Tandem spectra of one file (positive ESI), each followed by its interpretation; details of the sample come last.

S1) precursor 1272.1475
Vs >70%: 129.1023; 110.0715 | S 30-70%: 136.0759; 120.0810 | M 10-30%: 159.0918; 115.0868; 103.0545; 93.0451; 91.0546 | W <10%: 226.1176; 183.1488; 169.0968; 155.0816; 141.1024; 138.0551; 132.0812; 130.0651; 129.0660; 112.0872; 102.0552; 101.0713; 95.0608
Low-mass fragments fit 159.0918 C10H11N2+, 136.0759 C8H10NO+, 129.1023 C6H13N2O+, 120.0810 C8H10N+, 115.0868 C5H11N2O+, 110.0715 C5H8N3+, 93.0451 C5H5N2+, 91.0546 C7H7+. Possible markers: 136.0759 (tyrosine immonium), 120.0810 (phenylalanine immonium), 110.0715 (histidine immonium). Eluted at 153 s.

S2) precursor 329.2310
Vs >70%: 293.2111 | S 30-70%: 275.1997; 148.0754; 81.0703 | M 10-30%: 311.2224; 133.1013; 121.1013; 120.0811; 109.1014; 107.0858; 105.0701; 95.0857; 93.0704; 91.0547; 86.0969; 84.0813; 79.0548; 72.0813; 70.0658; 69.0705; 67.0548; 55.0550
Neutral losses: H2O to 311.2224, 2 H2O to 293.2111, 3 H2O to 275.1997. Low-mass fragments fit 121.1013 C9H13+, 95.0857 C7H11+, 93.0704 C7H9+, 86.0969 C5H12N+, 81.0703 C6H9+, 79.0548 C6H7+, 69.0705 C5H9+, 67.0548 C5H7+. Possible markers: 86.0969 (leucine or isoleucine immonium). Eluted at 153 s.

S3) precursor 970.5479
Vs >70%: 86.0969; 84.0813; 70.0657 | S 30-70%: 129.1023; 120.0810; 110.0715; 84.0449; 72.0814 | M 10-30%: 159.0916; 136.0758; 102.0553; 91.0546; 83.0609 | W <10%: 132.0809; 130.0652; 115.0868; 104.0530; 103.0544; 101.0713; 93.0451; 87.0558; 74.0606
Low-mass fragments fit 129.1023 C6H13N2O+, 120.0810 C8H10N+, 110.0715 C5H8N3+, 86.0969 C5H12N+, 84.0813 C5H10N+, 84.0449 C4H6NO+, 72.0814 C4H10N+, 70.0657 C4H8N+. Possible markers: 120.0810 (phenylalanine immonium), 110.0715 (histidine immonium), 84.0813 (lysine or pipecolate immonium). Eluted at 154 s.

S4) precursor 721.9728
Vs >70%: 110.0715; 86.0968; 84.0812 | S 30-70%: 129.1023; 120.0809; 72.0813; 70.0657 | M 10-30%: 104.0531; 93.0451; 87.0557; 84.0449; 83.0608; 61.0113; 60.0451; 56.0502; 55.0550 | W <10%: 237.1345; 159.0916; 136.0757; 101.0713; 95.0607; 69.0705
Low-mass fragments fit 120.0809 C8H10N+, 110.0715 C5H8N3+, 86.0968 C5H12N+, 84.0812 C5H10N+, 84.0449 C4H6NO+, 72.0813 C4H10N+, 70.0657 C4H8N+, 56.0502 C3H6N+. Possible markers: 120.0809 (phenylalanine immonium), 110.0715 (histidine immonium), 86.0968 (leucine or isoleucine immonium). Eluted at 154 s.

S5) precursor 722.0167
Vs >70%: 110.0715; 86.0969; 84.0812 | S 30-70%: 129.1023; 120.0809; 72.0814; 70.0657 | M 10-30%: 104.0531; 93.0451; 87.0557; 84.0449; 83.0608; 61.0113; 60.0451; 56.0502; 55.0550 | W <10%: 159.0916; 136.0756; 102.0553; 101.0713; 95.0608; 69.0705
Low-mass fragments fit 120.0809 C8H10N+, 110.0715 C5H8N3+, 86.0969 C5H12N+, 84.0812 C5H10N+, 84.0449 C4H6NO+, 72.0814 C4H10N+, 70.0657 C4H8N+, 56.0502 C3H6N+. Possible markers: 120.0809 (phenylalanine immonium), 110.0715 (histidine immonium), 86.0969 (leucine or isoleucine immonium). Eluted at 154 s.

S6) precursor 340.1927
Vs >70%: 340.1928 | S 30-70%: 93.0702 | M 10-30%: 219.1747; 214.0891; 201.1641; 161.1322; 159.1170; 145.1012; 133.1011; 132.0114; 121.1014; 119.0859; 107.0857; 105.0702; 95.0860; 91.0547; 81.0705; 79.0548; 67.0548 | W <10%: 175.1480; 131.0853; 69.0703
Tentative formulas, best first: C18H30NO3S+ (100% of fragment height). If right, neutral C18H29NO3S, [M+H]+. Assuming C18H30NO3S+: fragments: 161.1322 C12H17+, 105.0702 C8H9+, 93.0702 C7H9+, 81.0705 C6H9+. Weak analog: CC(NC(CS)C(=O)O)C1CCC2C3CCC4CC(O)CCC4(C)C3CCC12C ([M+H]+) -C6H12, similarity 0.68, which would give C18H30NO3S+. Eluted at 156 s.

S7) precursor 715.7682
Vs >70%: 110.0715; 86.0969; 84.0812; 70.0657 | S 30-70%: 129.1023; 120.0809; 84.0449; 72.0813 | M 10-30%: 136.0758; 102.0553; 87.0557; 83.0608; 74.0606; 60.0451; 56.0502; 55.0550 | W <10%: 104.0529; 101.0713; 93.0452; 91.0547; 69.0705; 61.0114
Low-mass fragments fit 120.0809 C8H10N+, 110.0715 C5H8N3+, 86.0969 C5H12N+, 84.0812 C5H10N+, 84.0449 C4H6NO+, 72.0813 C4H10N+, 70.0657 C4H8N+, 56.0502 C3H6N+. Possible markers: 120.0809 (phenylalanine immonium), 110.0715 (histidine immonium), 86.0969 (leucine or isoleucine immonium). Eluted at 156 s.

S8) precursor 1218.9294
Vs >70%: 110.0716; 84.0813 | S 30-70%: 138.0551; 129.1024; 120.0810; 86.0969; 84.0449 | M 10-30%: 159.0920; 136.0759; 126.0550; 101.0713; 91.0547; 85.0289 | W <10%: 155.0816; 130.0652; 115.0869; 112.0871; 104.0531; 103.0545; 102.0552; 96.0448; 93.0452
Low-mass fragments fit 136.0759 C8H10NO+, 129.1024 C6H13N2O+, 120.0810 C8H10N+, 110.0716 C5H8N3+, 101.0713 C4H9N2O+, 86.0969 C5H12N+, 84.0813 C5H10N+, 84.0449 C4H6NO+. Possible markers: 136.0759 (tyrosine immonium), 120.0810 (phenylalanine immonium), 110.0716 (histidine immonium). Eluted at 157 s.

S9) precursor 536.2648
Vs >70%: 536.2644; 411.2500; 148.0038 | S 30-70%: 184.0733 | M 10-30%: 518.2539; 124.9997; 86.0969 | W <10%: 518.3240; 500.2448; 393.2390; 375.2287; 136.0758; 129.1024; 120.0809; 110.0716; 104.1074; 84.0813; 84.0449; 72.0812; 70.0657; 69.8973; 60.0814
Low-mass fragments fit 120.0809 C8H10N+, 110.0716 C5H8N3+, 104.1074 C5H14NO+, 86.0969 C5H12N+, 84.0813 C5H10N+, 72.0812 C4H10N+, 70.0657 C4H8N+. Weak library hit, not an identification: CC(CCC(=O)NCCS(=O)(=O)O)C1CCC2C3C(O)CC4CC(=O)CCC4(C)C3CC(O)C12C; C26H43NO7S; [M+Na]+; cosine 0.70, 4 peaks. Eluted at 158 s.

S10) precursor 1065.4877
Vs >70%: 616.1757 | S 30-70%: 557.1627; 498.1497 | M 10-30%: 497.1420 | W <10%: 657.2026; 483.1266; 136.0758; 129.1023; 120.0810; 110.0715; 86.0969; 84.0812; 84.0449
Low-mass fragments fit 110.0715 C5H8N3+, 86.0969 C5H12N+, 84.0812 C5H10N+. Eluted at 164 s.

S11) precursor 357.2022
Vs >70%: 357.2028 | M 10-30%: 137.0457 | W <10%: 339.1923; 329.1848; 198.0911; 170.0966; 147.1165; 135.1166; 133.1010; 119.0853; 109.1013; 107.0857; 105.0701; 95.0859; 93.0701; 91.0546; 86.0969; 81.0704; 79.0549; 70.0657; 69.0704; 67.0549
Neutral losses: H2O to 339.1923. Low-mass fragments fit 107.0857 C8H11+, 105.0701 C8H9+, 95.0859 C7H11+, 91.0546 C7H7+, 86.0969 C5H12N+, 81.0704 C6H9+, 79.0549 C6H7+, 67.0549 C5H7+. Possible markers: 91.0546 (benzyl or tropylium). Eluted at 165 s.

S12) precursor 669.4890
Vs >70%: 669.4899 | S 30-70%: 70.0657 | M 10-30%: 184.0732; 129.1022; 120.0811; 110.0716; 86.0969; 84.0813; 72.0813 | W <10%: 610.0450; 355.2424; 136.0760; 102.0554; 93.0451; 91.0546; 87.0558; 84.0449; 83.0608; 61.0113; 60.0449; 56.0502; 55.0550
Low-mass fragments fit 120.0811 C8H10N+, 110.0716 C5H8N3+, 86.0969 C5H12N+, 84.0813 C5H10N+, 84.0449 C4H6NO+, 72.0813 C4H10N+, 70.0657 C4H8N+, 56.0502 C3H6N+. Possible markers: 120.0811 (phenylalanine immonium), 110.0716 (histidine immonium), 84.0813 (lysine or pipecolate immonium). Tentative formulas, best first: C34H65N6O7+ (94% of fragment height). Eluted at 168 s.

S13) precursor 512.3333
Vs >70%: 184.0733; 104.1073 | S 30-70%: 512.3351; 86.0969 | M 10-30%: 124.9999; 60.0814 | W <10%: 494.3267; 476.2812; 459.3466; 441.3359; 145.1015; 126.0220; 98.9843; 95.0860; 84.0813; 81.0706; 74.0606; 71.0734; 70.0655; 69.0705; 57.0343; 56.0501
A weak lead: LPC 16:0;O, C24H50NO8P, [M+H]+. Confidence 0.94. Eluted at 169 s.

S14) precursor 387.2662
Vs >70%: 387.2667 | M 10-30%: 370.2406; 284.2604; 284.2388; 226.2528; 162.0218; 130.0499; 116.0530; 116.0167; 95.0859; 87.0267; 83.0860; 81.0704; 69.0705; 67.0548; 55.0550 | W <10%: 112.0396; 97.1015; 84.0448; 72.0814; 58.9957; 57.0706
Neutral losses: NH3 to 370.2406. Low-mass fragments fit 130.0499 C5H8NO3+, 95.0859 C7H11+, 83.0860 C6H11+, 81.0704 C6H9+, 69.0705 C5H9+, 67.0548 C5H7+, 57.0706 C4H9+, 55.0550 C4H7+. Tentative formulas, best first: C20H39N2O3S+ (95% of fragment height). If right, neutral C20H38N2O3S, [M+H]+. Eluted at 187 s.

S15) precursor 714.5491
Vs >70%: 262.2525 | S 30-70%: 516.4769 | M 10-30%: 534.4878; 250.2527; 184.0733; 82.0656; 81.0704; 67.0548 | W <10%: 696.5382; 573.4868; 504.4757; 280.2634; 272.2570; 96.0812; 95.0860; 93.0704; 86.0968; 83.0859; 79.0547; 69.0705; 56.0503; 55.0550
Neutral losses: C6H12O6 to 534.4878. Peaks explained: 534.4878 C34H64NO3+, 516.4769 C34H62NO2+, 262.2525 C18H32N+, 82.0656 C5H8N+. A weak lead: HexCer 34:2;O3, C40H75NO9, [M+H]+. Confidence 0.60. Eluted at 211 s.

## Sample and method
Organism or sample type: Golden Syrian hamster
Acquired on: Q Exactive Plus
Treatment: antibiotics
Method: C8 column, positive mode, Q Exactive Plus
Health: infected with Leishmania donovani
Material: gut
Study: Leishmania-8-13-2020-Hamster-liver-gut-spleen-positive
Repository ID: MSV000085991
